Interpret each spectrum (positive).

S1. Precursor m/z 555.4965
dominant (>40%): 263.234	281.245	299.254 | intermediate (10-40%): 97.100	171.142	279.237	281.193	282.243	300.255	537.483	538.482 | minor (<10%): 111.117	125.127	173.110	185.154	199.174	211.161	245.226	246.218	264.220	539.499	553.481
Best ion formula, uncertain: C34H67O5+. Some main peaks are unassigned, so the spectrum may be mixed. Elutes at 9.5 min.

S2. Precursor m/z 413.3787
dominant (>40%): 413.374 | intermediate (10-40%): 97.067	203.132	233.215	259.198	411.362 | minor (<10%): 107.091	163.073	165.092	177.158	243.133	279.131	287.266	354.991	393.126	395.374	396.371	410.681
Best ion formula, uncertain: C29H49O+. This scan alone may not settle the call. Elutes at 9.8 min.

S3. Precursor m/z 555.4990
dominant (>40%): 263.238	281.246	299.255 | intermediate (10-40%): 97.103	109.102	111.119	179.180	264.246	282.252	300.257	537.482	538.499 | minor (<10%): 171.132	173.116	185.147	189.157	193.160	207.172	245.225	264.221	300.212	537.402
Best ion formula, uncertain: C34H67O5+. Estimated probability 0.81. Elutes at 9.5 min.
Fragment ions: 299.255 = C18H35O3+ | 281.246 = C18H33O2+ | 263.238 = C18H31O+ | 245.225 = C18H29+ | 193.160 = C13H21O+ | 179.180 = C13H23+ | 173.116 = C9H17O3+ | 111.119 = C8H15+ | 109.102 = C8H13+ | 97.103 = C7H13+

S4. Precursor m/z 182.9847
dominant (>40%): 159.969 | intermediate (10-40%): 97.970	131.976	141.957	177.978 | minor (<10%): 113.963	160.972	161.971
Reads as inorganic or metal-containing ion. Estimated probability 0.80. Elutes at 10.0 min.

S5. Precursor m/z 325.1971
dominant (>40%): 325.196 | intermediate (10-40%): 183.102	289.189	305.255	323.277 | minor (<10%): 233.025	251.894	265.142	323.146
Tentatively Gemcabene, CC(C)(CCCCOCCCCC(C)(C)C(=O)O)C(=O)O (C16H30O5, [M+Na]+). Elutes at 9.7 min.

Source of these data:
Source: Homo sapiens
Mass spectrometer: maXis
Material: skin swab
Treatment: decomposition of donor body outdoors
Extract: 80% methanol
Clinical group: deceased
Method: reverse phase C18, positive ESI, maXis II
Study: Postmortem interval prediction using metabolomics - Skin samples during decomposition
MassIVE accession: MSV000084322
